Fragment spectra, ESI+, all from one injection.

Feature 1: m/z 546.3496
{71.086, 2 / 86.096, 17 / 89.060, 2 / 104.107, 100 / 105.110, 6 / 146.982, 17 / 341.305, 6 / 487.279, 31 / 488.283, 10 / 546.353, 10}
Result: Likely formula C26H54NO7P ([M+Na]+, ion C26H54NNaO7P+). Class: Glycerophospholipids. Eluted at 328 s.
Assigned peaks: 546.353 precursor; 487.279 C23H45NaO7P+ (loss of C3H9N); 341.305 C21H41O3+; 146.982 C2H5NaO4P+; 104.107 C5H14NO+; 86.096 C5H12N+

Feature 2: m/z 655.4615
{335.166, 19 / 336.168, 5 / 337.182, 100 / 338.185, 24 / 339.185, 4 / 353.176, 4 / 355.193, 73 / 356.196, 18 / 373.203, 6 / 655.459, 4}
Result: Ion formula probably C33H67O12+. Another ion of the same compound would help confirm this. Eluted at 329 s.
Assigned peaks: 655.459 precursor; 355.193 C22H27O4+; 337.182 C22H25O3+

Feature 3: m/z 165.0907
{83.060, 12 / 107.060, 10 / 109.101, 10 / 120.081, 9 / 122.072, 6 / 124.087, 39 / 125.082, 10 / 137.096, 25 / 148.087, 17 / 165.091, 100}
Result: Mass differences fit CO to 137.096. Ranked ion formulas (unconfirmed): C10H13O2+ (49% of fragment height). Under C10H13O2+: assigned ions: 137.096 C9H13O+, 109.101 C8H13+. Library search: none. Eluted at 330 s.

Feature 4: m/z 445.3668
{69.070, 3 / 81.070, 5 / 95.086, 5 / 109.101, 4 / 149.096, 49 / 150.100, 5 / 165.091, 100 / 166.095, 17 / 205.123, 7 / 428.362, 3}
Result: Likely formula C29H48O3 ([M+H]+, ion C29H49O3+). Class: Prenol lipids. Eluted at 331 s.
Chance of each structure for C29H48O3 [M+H]+: Cc1c(C)c2c(c(C)c1O)CC(=O)C(C)(CCCC(C)CCCC(C)CCCC(C)C)O2 6%; Cc1c(C)c2c(c(C)c1O)CCC(C)(CCCC(C)CCCC(C)CCCC(C)C=O)O2 (in silico) 3%; Cc1c(C)c2c(c(C)c1O)CCC(C)(C(=O)CCC(C)CCCC(C)CCCC(C)C)O2 (in silico) 3%; something else 88%
Assigned peaks: 205.123 C13H17O2+; 165.091 C10H13O2+; 149.096 C10H13O+; 109.101 C8H13+; 95.086 C7H11+; 81.070 C6H9+

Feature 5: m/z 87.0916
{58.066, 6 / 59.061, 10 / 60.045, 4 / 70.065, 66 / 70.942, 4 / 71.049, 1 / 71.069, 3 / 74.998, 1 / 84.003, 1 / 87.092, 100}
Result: Tentatively Piperazine, C1CNCCN1 (C4H10N2, [M+H]+). Eluted at 332 s.
Chance of each structure for C4H10N2 [M+H]+: Piperazine, C1CNCCN1 70%; pyrrolidin-3-amine, NC1CCNC1 4%; something else 26%
Assigned peaks: 87.092 precursor; 70.065 C4H8N+ (loss of NH3); 59.061 C2H7N2+ (loss of C2H4); 58.066 C3H8N+ (loss of CH3N)

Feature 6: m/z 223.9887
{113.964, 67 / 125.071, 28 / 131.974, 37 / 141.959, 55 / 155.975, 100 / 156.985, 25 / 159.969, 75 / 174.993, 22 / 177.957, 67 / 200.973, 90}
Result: Likely inorganic or metal-containing ion. Eluted at 334 s.

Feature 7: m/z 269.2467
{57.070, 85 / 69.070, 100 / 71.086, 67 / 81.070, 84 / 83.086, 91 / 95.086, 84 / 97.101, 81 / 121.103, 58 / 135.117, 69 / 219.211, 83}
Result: Composition C17H33O2+; not identified further. This scan alone may not settle the call. Eluted at 334 s.
Assigned peaks: 219.211 C16H27+ (loss of CH6O2); 135.117 C10H15+; 97.101 C7H13+; 95.086 C7H11+; 83.086 C6H11+; 81.070 C6H9+; 71.086 C5H11+; 69.070 C5H9+; 57.070 C4H9+

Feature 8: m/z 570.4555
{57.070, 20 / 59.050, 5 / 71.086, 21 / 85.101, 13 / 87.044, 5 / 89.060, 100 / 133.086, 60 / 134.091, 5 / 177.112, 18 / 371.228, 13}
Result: Likely formula C29H60O9 ([M+NH4]+, ion C29H64NO9+). Class: Organooxygen compounds. Eluted at 335 s.
Chance of each structure for C29H60O9 [M+NH4]+: CCCCCCCCCCCCCOCCOCCOCCOCCOCCOCCOCCOCCO 22%; CCCCCCCCCCCC(C)OCCOCCOCCOCCOCCOCCOCCOCCO 15%; something else 63%
Assigned peaks: 371.228 C16H35O9+; 177.112 C8H17O4+; 133.086 C6H13O3+; 89.060 C4H9O2+; 87.044 C4H7O2+; 85.101 C6H13+; 71.086 C5H11+; 59.050 C3H7O+; 57.070 C4H9+

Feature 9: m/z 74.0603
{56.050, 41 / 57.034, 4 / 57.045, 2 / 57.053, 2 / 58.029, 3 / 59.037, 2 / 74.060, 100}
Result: Likely formula C3H7NO ([M+H]+, ion C3H8NO+). Eluted at 335 s.
Chance of each structure for C3H7NO [M+H]+: Aminoacetone, CC(=O)CN 42%; Acetone oxime, CC(C)=NO 6%; N-Methylacetamide, CNC(C)=O 3%; 3-Aminopropanal, NCCC=O 3%; something else 46%
Assigned peaks: 74.060 precursor; 58.029 C2H4NO+ (loss of CH4); 57.034 C3H5O+ (loss of NH3); 56.050 C3H6N+ (loss of H2O)

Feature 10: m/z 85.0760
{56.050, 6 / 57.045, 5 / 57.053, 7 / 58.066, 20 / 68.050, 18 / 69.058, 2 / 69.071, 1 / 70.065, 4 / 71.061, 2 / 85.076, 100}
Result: Likely formula C4H8N2 ([M+H]+, ion C4H9N2+). Eluted at 336 s.
Assigned peaks: 85.076 precursor; 71.061 C3H7N2+ (loss of CH2); 68.050 C4H6N+ (loss of NH3); 58.066 C3H8N+ (loss of HCN); 57.045 C2H5N2+ (loss of C2H4); 56.050 C3H6N+ (loss of CH3N)

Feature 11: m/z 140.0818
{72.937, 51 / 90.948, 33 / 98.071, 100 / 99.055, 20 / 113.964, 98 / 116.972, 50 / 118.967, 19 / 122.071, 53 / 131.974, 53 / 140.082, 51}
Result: Likely formula C6H9N3O ([M+H]+, ion C6H10N3O+). Some main peaks are unassigned, so the spectrum may be mixed. Eluted at 336 s.

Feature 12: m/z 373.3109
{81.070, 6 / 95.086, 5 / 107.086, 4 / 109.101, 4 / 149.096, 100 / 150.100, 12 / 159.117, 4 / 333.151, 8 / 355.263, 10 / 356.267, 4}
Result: Ion formula probably C25H41O2+. Another ion of the same compound would help confirm this. Eluted at 338 s.
Assigned peaks: 149.096 C10H13O+; 109.101 C8H13+; 95.086 C7H11+; 81.070 C6H9+

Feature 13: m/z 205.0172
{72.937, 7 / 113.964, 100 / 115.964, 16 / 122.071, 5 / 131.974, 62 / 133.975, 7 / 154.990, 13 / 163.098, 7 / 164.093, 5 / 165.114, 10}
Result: Probably not a sample metabolite as such: iron adduct ion, FeC7H9N4+. Eluted at 338 s.

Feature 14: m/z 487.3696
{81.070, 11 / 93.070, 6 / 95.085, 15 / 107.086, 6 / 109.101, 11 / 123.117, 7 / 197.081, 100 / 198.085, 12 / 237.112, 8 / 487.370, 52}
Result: By mass alone: 123.117 C9H15+, 109.101 C8H13+, 107.086 C8H11+, 95.085 C7H11+, 93.070 C7H9+, 81.070 C6H9+. No formula scored well. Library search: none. Eluted at 338 s.

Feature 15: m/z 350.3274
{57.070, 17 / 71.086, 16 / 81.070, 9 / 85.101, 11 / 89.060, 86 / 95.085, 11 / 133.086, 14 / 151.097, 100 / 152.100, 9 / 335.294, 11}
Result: [M+NH4]+ of C19H40O4; a weak lead is 2-[2-(2-tridecoxyethoxy)ethoxy]ethanol, CCCCCCCCCCCCCOCCOCCOCCO or something close to it. Class: Organooxygen compounds. Eluted at 339 s.
Chance of each structure for C19H40O4 [M+NH4]+: 2-[2-(2-tridecoxyethoxy)ethoxy]ethanol, CCCCCCCCCCCCCOCCOCCOCCO 56%; 2-[2-[2-(11-methyldodecoxy)ethoxy]ethoxy]ethanol, CC(C)CCCCCCCCCCOCCOCCOCCO 7%; something else 37%
Assigned peaks: 151.097 C6H15O4+; 95.085 C7H11+; 85.101 C6H13+; 81.070 C6H9+; 71.086 C5H11+; 57.070 C4H9+

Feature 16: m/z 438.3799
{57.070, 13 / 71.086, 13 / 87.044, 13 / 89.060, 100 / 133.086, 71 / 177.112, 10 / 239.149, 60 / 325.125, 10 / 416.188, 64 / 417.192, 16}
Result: Likely formula C23H48O6 ([M+NH4]+, ion C23H52NO6+). Class: Organooxygen compounds. Eluted at 339 s.
Chance of each structure for C23H48O6 [M+NH4]+: 2-[2-[2-[2-(2-tridecoxyethoxy)ethoxy]ethoxy]ethoxy]ethanol, CCCCCCCCCCCCCOCCOCCOCCOCCOCCO 13%; CCCCCCCCCCCC(C)OCCOCCOCCOCCOCCO (in silico) 8%; CCCCCCCC(CCCCC)OCCOCCOCCOCCOCCO 3%; something else 76%
Assigned peaks: 239.149 C10H23O6+; 87.044 C4H7O2+; 71.086 C5H11+; 57.070 C4H9+

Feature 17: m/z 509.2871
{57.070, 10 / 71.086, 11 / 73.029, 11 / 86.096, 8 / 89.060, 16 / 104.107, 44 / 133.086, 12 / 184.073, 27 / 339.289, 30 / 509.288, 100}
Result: By mass alone: 104.107 C5H14NO+, 89.060 C4H9O2+, 86.096 C5H12N+, 73.029 C3H5O2+, 71.086 C5H11+, 57.070 C4H9+. Commonly read as 104.107 (choline), 89.060 (polyethylene glycol unit), though other structures fit. No formula scored well. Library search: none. Eluted at 340 s.

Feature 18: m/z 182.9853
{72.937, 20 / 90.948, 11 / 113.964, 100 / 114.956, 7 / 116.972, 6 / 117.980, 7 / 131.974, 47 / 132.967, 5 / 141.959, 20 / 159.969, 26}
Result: Likely inorganic or metal-containing ion. Eluted at 340 s.

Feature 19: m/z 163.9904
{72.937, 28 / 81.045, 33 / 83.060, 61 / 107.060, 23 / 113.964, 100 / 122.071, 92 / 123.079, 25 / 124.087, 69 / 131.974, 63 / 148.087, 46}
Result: Probably not a sample metabolite as such: iron adduct ion, FeC5H6N3+. This scan alone may not settle the call. Eluted at 341 s.

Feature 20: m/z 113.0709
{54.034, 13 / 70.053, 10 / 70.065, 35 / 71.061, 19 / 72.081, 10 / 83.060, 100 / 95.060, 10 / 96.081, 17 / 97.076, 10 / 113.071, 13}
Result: Likely formula C5H8N2O ([M+H]+, ion C5H9N2O+). Eluted at 343 s.
Assigned peaks: 113.071 precursor; 95.060 C5H7N2+ (loss of H2O); 83.060 C4H7N2+ (loss of CH2O); 71.061 C3H7N2+ (loss of C2H2O); 70.065 C4H8N+ (loss of HNCO); 54.034 C3H4N+ (loss of C2H5NO)

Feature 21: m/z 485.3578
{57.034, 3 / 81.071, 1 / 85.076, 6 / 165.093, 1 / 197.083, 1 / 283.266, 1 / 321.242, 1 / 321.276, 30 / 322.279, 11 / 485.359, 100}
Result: Ion formula probably C29H50NaO4+. Another ion of the same compound would help confirm this. Eluted at 344 s.
Assigned peaks: 485.359 precursor; 321.276 C19H38NaO2+; 57.034 C3H5O+

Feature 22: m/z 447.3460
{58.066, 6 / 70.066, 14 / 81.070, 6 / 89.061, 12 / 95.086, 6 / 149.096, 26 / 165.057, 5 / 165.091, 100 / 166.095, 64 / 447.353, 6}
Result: By mass alone: 95.086 C7H11+, 89.061 C4H9O2+, 81.070 C6H9+, 70.066 C4H8N+, 58.066 C3H8N+. No formula scored well. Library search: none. Eluted at 345 s.

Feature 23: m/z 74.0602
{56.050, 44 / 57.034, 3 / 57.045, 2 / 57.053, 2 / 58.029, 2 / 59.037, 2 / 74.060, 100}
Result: Likely formula C3H7NO ([M+H]+, ion C3H8NO+). Eluted at 345 s.
Chance of each structure for C3H7NO [M+H]+: Aminoacetone, CC(=O)CN 42%; Acetone oxime, CC(C)=NO 6%; N-Methylacetamide, CNC(C)=O 3%; 3-Aminopropanal, NCCC=O 3%; something else 46%
Assigned peaks: 74.060 precursor; 58.029 C2H4NO+ (loss of CH4); 57.034 C3H5O+ (loss of NH3); 56.050 C3H6N+ (loss of H2O)

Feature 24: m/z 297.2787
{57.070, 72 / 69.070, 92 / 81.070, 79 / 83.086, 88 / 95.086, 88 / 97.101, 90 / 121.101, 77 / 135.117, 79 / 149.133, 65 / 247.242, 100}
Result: Tentatively the lipid FA 18:1 methyl ester (C19H36O2, [M+H]+). Eluted at 346 s.
Assigned peaks: 247.242 C18H31+ (loss of CH6O2); 149.133 C11H17+; 135.117 C10H15+; 121.101 C9H13+; 97.101 C7H13+; 95.086 C7H11+; 83.086 C6H11+; 81.070 C6H9+; 69.070 C5H9+; 57.070 C4H9+

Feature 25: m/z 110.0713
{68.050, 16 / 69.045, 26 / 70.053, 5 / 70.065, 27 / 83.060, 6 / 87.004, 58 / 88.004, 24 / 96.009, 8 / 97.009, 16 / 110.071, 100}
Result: Composition C5H8N3+; not identified further. This scan alone may not settle the call. Eluted at 346 s.

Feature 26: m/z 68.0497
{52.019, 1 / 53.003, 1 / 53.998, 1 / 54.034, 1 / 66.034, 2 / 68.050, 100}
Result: Likely formula C4H5N ([M+H]+, ion C4H6N+). Eluted at 348 s.

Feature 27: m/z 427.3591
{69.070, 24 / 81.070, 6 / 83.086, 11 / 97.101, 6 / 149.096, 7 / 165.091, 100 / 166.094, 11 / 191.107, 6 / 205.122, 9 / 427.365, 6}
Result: Likely formula C29H46O2 ([M+H]+, ion C29H47O2+). Class: Prenol lipids. Eluted at 348 s.
Chance of each structure for C29H46O2 [M+H]+: CC(C)=CCCC(C)=CCCC(C)CCCC1(C)CCc2c(C)c(O)c(C)c(C)c2O1 49%; something else 51%
Assigned peaks: 205.122 C13H17O2+; 191.107 C12H15O2+; 165.091 C10H13O2+; 149.096 C10H13O+; 97.101 C7H13+; 83.086 C6H11+; 81.070 C6H9+; 69.070 C5H9+

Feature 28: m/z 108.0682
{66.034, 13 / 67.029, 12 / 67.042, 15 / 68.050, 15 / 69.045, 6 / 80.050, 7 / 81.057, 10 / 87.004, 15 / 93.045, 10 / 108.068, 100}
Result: Mass differences fit HCN to 81.057. By mass alone: 80.050 C5H6N+, 69.045 C3H5N2+, 68.050 C4H6N+, 67.029 C3H3N2+, 66.034 C4H4N+. No formula scored well. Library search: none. Eluted at 348 s.

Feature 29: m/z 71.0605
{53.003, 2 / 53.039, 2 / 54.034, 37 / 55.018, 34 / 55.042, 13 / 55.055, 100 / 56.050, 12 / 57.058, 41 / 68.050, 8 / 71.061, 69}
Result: Likely formula C3H6N2 ([M+H]+, ion C3H7N2+). Eluted at 349 s.

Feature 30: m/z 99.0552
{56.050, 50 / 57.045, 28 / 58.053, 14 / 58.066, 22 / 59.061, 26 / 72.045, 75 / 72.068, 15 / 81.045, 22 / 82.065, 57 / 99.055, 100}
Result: Likely formula C4H6N2O ([M+H]+, ion C4H7N2O+). Eluted at 350 s.
Assigned peaks: 99.055 precursor; 81.045 C4H5N2+ (loss of H2O); 72.045 C3H6NO+ (loss of HCN); 57.045 C2H5N2+ (loss of C2H2O); 56.050 C3H6N+ (loss of HNCO)

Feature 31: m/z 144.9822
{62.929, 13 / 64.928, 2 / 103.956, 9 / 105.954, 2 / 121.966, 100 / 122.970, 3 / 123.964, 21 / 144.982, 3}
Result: Likely inorganic or metal-containing ion. Eluted at 351 s.

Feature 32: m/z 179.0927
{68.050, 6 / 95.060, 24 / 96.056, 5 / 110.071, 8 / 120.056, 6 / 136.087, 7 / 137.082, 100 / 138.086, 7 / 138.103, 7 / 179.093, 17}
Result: Likely formula C8H10N4O ([M+H]+, ion C8H11N4O+). Eluted at 351 s.
Assigned peaks: 179.093 precursor; 137.082 C6H9N4+ (loss of C2H2O); 136.087 C7H10N3+ (loss of HNCO); 120.056 C6H6N3+ (loss of C2H5NO); 110.071 C5H8N3+ (loss of C3H3NO); 96.056 C4H6N3+ (loss of C4H5NO); 95.060 C5H7N2+ (loss of C3H4N2O); 68.050 C4H6N+

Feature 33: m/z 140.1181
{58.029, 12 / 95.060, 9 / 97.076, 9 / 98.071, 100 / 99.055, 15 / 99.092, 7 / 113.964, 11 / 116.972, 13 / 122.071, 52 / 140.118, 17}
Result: Likely formula C7H13N3 ([M+H]+, ion C7H14N3+). Eluted at 353 s.

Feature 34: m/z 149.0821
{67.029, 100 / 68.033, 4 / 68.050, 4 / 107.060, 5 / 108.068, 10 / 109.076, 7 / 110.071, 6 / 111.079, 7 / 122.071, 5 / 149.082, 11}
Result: Likely formula C7H8N4 ([M+H]+, ion C7H9N4+). Eluted at 353 s.
Chance of each structure for C7H8N4 [M+H]+: (2,6-dimethylpyrimidin-4-yl)cyanamide, Cc1cc(NC#N)nc(C)n1 22%; (4,6-Dimethylpyrimidin-2-yl)cyanamide, Cc1cc(C)nc(NC#N)n1 14%; 5,7-dimethyl-[1,2,4]triazolo[1,5-a]pyrimidine, Cc1cc(C)n2ncnc2n1 10%; something else 54%
Assigned peaks: 149.082 precursor; 122.071 C6H8N3+ (loss of HCN); 110.071 C5H8N3+ (loss of C2HN); 109.076 C6H9N2+ (loss of CN2); 107.060 C6H7N2+ (loss of CH2N2); 68.050 C4H6N+ (loss of C3H3N3); 67.029 C3H3N2+ (loss of C4H6N2)

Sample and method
Organism or sample type: Mus musculus
Instrument: Q-Exactive
Preparation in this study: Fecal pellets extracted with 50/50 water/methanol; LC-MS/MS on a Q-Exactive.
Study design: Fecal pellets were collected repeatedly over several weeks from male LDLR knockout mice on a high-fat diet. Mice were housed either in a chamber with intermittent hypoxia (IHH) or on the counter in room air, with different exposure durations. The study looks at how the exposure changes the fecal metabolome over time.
Run details: treatment: intermittent hypoxia (IHH); time: collection 12; latitude and longitude as deposited: 32.84 N, 117.26 W; extract: 50/50 water/methanol; setting: In chamber; material: feces; cage: 1; genotype: LDLR knockout; medium: high-fat diet; dose: 8 weeks
Project: Mouse Fecal Metabolites
Keywords: Mouse, Fecal, Feces
